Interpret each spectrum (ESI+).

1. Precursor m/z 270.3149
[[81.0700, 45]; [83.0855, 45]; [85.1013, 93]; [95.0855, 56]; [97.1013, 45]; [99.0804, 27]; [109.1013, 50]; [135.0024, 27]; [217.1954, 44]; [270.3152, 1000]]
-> The ion is C18H40N+. Observed at 2.2 min.

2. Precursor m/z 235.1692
[[105.0337, 10]; [123.0438, 8]; [124.0871, 9]; [176.0818, 12]; [177.0537, 8]; [179.1067, 273] (C11H15O2+); [180.1102, 37]; [193.9304, 25]; [211.9408, 26]; [235.1693, 1000] (C15H23O2+ (precursor))]
-> Ion formula probably C15H23O2+. Possibly formed in the source. (p = 0.87). Observed at 2.2 min.

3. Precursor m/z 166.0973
[[83.0605, 61] (C4H7N2+); [84.0445, 39]; [84.9598, 126]; [107.0602, 23]; [124.0869, 1000] (C6H10N3+); [125.0710, 83] (C6H9N2O+); [125.0822, 65]; [125.0905, 65]; [148.0869, 53] (C8H10N3+); [166.0975, 351] (C8H12N3O+ (precursor))]
-> Likely formula C8H11N3O ([M+H]+, ion C8H12N3O+). (p = 0.88). Observed at 2.2 min.
Structure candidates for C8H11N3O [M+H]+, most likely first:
N-(2,5-dimethylpyrimidin-4-yl)acetamide, CC(=O)Nc1nc(C)ncc1C (in silico): 0.09
CC(=O)Nc1cnc(C)nc1C (in silico): 0.04
CC(=O)Nc1nc(C)cnc1C (in silico): 0.04
none of these: 0.83

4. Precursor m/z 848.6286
[[115.0755, 174] (C6H11O2+); [117.0911, 1000] (C6H13O2+); [175.1329, 340] (C9H19O3+); [233.1747, 56] (C12H25O4+); [249.0213, 36]; [516.9348, 36]; [517.4186, 38]; [521.1515, 38]; [596.2759, 36]; [611.2081, 42]]
-> Likely CC(O)COC(C)COC(C)COC(C)COC(C)COC(C)COC(C)COC(C)COC(C)COC(C)COC(C)COC(C)COC(C)COC(C)CO (C42H86O15, [M+NH4]+). Class: Organooxygen compounds. (p = 0.76). Observed at 2.3 min.
Structure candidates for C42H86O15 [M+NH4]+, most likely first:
CC(O)COC(C)COC(C)COC(C)COC(C)COC(C)COC(C)COC(C)COC(C)COC(C)COC(C)COC(C)COC(C)COC(C)CO: 0.76
none of these: 0.24

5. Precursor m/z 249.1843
[[124.0869, 414]; [125.0908, 193]; [137.0598, 91] (C8H9O2+); [148.0866, 15]; [150.0661, 46]; [190.0968, 15]; [193.1222, 662] (C12H17O2+); [194.1259, 111]; [207.1243, 15]; [249.1846, 1000] (C16H25O2+ (precursor))]
-> Ion formula probably C16H25O2+. The call may need more than this one scan. (p = 0.53). Observed at 2.3 min.
Structure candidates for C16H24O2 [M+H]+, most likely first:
3',5'-Bis(tert-butyl)-4'-hydroxyacetophenone, CC(=O)c1cc(C(C)(C)C)c(O)c(C(C)(C)C)c1: 0.14
none of these: 0.86

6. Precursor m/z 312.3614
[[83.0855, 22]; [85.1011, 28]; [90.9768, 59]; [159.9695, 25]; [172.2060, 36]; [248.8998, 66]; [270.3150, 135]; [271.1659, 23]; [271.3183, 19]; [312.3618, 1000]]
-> Likely formula C21H45N ([M+H]+, ion C21H46N+). Observed at 2.3 min.

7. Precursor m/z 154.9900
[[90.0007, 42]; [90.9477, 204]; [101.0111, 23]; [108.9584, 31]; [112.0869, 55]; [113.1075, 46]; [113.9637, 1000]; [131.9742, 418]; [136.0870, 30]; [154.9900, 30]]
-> Likely inorganic or metal-containing ion. (p = 0.80). Observed at 2.3 min.

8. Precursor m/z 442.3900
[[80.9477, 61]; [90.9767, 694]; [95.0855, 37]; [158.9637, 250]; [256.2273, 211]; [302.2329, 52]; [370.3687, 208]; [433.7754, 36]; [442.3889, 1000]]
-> Ion formula probably C26H52NO4+. Observed at 2.3 min.

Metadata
Mass spectrometer: Q Exactive
This injection: run type: blank
Project: ONR MouseStudy
Accession: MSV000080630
